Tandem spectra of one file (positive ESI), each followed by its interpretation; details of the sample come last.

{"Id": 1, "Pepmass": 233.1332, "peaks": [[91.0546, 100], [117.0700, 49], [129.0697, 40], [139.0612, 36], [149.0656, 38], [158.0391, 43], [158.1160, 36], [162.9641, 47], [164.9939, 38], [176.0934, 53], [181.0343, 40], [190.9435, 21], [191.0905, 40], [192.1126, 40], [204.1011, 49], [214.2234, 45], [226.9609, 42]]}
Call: Not annotated. Retention time: 5.7 min.

{"Id": 2, "Pepmass": 495.2966, "peaks": [[86.0991, 6], [104.0551, 2], [129.1012, 5, "C6H13N2O+"], [130.0512, 6, "C5H8NO3+"], [133.0659, 3, "C9H9O+"], [136.0760, 3, "C8H10NO+"], [155.1202, 8], [156.0870, 3], [159.0648, 3, "C7H11O4+"], [203.1300, 3, "C11H15N4+"], [223.0676, 3], [225.0221, 3], [225.0909, 11, "C15H13O2+"], [253.0853, 6], [257.1742, 3, "C14H25O4+"], [271.0992, 4], [280.1793, 3], [308.1663, 3, "C20H22NO2+ (C8H17N3O2 lost)"], [357.2282, 3, "C20H29N4O2+ (C8H10O2 lost)"], [367.2043, 4], [388.4182, 2], [392.1899, 3], [421.1058, 3], [421.2100, 5, "C25H29N2O4+ (C3H10N2 lost)"], [421.9908, 3], [436.7484, 3], [438.7422, 3], [452.2555, 4, "C26H34N3O4+ (C2H5N lost)"], [453.1268, 4], [466.2668, 11], [467.2818, 4], [477.1531, 3], [483.8741, 3], [492.5034, 3], [493.1937, 3], [495.2992, 100, "C28H39N4O4+ precursor"]]}
Call: Likely formula C28H38N4O4 ([M+H]+, ion C28H39N4O4+). A better scan would help confirm this. Retention time: 3.8 min.

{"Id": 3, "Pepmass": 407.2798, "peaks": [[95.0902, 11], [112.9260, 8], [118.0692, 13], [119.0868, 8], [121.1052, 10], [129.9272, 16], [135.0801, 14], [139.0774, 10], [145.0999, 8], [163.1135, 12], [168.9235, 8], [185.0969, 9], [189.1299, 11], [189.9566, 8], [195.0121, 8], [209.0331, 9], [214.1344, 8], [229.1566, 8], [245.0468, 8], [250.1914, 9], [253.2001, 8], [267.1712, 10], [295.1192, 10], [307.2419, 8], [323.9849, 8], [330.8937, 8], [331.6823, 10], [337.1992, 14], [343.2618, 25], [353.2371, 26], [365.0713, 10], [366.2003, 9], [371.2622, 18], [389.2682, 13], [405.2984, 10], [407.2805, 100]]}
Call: Best ion formula, uncertain: C24H39O5+. Retention time: 6.6 min.

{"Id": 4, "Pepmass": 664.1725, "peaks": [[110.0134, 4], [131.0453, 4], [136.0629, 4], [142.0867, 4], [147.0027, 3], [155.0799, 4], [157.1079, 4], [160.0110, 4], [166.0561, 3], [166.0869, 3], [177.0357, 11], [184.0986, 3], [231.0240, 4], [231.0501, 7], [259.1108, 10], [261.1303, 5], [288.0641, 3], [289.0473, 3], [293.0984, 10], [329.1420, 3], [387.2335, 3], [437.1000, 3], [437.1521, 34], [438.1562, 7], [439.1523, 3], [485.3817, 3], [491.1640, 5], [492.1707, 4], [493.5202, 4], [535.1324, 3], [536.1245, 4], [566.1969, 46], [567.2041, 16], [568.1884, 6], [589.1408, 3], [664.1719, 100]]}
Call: Mass differences fit H3PO4 to 566.1969. Retention time: 3.0 min.

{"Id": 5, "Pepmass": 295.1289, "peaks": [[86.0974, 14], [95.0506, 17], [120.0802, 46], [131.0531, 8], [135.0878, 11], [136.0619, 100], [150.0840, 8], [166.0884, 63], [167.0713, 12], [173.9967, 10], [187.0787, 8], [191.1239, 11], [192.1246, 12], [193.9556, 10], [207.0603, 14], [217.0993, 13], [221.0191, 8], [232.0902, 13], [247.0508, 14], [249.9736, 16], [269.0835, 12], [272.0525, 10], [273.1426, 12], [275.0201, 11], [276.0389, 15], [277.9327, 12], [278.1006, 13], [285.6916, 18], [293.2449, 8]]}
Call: Tentatively Glutamylphenylalanine, NC(CCC(=O)NC(Cc1ccccc1)C(=O)O)C(=O)O or a related isomer (C14H18N2O5, [M+H]+). Retention time: 3.2 min.

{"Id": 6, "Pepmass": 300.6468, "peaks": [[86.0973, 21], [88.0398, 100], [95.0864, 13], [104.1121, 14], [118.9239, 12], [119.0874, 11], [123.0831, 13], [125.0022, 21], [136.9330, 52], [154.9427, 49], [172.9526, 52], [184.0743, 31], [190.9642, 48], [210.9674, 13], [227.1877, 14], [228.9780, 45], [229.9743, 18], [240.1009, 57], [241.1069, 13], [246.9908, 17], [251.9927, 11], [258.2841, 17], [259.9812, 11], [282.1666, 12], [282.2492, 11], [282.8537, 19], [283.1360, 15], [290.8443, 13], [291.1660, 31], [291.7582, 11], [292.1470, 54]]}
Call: Small ions: 95.0864 C7H11+, 88.0398 C3H6NO2+, 86.0973 C5H12N+. Retention time: 8.9 min.

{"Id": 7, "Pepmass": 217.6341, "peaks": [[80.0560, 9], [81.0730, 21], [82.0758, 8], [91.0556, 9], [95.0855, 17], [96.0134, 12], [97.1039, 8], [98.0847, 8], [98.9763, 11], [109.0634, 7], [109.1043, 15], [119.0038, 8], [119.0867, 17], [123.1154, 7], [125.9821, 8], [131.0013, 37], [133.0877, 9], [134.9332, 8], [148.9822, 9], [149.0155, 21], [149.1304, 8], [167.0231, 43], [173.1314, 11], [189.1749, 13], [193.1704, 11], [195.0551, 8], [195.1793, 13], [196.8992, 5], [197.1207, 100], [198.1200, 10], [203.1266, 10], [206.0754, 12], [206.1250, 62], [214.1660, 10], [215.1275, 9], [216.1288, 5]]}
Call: Not annotated. Retention time: 9.6 min.

{"Id": 8, "Pepmass": 291.0722, "peaks": [[84.9526, 7], [159.0002, 15], [159.0278, 100, "C5H4N4NaO+ (C5H8O4 lost)"], [159.1207, 10], [160.0347, 7], [174.9937, 8], [190.0477, 9], [190.9846, 7], [233.0229, 5], [243.9590, 8], [254.1058, 6], [258.1350, 7], [263.9543, 9], [264.0343, 7], [276.1464, 6], [288.9888, 11], [289.1323, 9], [291.0715, 95, "C10H12N4NaO5+ precursor"]]}
Call: Likely Inosine, O=c1nc[nH]c2c1ncn2C1OC(CO)C(O)C1O (C10H12N4O5, [M+Na]+). Another ion of the same compound would help confirm this. Retention time: 0.6 min.

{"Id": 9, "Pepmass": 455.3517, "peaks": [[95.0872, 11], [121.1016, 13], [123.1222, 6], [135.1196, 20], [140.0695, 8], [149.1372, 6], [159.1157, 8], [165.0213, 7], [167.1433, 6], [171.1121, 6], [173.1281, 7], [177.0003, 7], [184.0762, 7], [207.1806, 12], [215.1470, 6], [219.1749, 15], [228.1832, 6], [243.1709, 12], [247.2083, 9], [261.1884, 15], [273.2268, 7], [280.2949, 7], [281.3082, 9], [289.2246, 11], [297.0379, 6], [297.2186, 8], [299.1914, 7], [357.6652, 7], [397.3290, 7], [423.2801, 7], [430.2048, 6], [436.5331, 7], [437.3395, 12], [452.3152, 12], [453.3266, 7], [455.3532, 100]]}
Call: Mass differences fit H2O to 437.3395. Small ions: 121.1016 C9H13+. Retention time: 8.7 min.

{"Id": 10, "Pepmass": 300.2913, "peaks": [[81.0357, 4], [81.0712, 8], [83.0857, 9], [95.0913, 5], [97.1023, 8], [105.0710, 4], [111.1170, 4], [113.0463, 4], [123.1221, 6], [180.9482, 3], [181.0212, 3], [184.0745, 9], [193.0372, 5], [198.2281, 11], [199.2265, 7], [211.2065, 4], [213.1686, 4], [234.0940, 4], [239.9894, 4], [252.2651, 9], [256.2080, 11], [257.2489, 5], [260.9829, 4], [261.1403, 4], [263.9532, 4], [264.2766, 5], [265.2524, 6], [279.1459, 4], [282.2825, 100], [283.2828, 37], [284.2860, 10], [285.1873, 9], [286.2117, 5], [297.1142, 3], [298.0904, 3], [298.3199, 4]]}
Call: Composition C18H38NO2+; not identified further. Retention time: 7.7 min.

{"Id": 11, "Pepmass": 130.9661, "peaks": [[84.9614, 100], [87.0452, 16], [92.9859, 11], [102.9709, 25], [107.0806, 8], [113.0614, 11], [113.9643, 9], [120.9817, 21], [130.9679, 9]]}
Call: Likely inorganic or metal-containing ion. Retention time: 2.6 min.

{"Id": 12, "Pepmass": 233.0965, "peaks": [[84.0466, 3], [84.0808, 6, "C5H10N+ (C4H7NO3S lost)"], [85.0254, 4], [85.0981, 2], [90.0538, 3], [113.0417, 10, "C6H9S+ (C3H8N2O3 lost)"], [113.1009, 2], [120.0789, 1], [128.9915, 2], [129.0995, 2], [129.9966, 3, "C4H4NO2S+ (C5H13NO lost)"], [130.0663, 12, "C9H8N+ (H9NO3S lost)"], [130.0869, 11, "C6H12NO2+ (C3H5NOS lost)"], [130.9438, 2], [131.0778, 3], [132.0643, 2], [136.9538, 3], [147.0791, 2], [173.0810, 4], [174.0264, 2], [174.0996, 2], [176.0285, 2], [176.0491, 4], [176.2094, 2], [184.9872, 3], [186.1508, 2], [204.9045, 2], [216.0689, 6, "C9H14NO3S+ (NH3 lost)"], [217.0596, 2], [233.0965, 100, "C9H17N2O3S+ precursor"]]}
Call: Best ion formula, uncertain: C9H17N2O3S+. A better scan would help confirm this. Retention time: 3.2 min.

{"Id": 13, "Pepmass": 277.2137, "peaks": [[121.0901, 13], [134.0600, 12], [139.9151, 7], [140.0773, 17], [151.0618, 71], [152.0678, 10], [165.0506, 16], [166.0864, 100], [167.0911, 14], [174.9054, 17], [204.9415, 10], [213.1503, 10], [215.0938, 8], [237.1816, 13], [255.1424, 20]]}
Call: Composition C16H30NaO2+; not identified further. Another ion of the same compound would help confirm this. Much of the strong signal is not assigned to this ion. Retention time: 10.0 min.

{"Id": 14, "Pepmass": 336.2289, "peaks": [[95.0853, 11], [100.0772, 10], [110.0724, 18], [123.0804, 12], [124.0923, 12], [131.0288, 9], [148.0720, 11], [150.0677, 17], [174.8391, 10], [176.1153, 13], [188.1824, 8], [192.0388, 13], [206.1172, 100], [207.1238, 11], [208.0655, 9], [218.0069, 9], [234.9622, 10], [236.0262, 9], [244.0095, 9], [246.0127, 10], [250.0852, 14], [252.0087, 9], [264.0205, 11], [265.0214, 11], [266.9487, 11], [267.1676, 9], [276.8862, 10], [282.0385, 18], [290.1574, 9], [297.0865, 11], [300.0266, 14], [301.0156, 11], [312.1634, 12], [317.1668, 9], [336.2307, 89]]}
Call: Tentative formulas, best first: C18H30N3O3+ 0.09. Small ions: 100.0772 C5H10NO+. Retention time: 3.3 min.

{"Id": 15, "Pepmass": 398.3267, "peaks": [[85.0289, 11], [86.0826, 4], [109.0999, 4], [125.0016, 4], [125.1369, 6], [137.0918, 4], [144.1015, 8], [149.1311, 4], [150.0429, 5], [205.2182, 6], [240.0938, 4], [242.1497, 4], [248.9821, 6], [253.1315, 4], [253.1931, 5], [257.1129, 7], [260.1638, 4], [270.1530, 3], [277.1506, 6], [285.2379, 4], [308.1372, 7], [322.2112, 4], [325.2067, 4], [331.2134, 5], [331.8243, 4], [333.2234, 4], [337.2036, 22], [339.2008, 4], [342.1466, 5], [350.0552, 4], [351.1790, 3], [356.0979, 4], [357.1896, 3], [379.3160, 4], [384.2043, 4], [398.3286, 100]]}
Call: Composition C23H44NO4+; not identified further. A better scan would help confirm this. Retention time: 8.1 min.

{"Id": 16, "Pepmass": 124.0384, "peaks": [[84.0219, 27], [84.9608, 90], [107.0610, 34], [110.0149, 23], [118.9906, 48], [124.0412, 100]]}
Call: Best ion formula, uncertain: C6H6NO2+. A better scan would help confirm this. Retention time: 4.5 min.

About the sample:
Organism: Mus musculus
MS platform: Bruker impact HD (Q-TOF)
Time: embryonic day 17.5
Material: colon
Study: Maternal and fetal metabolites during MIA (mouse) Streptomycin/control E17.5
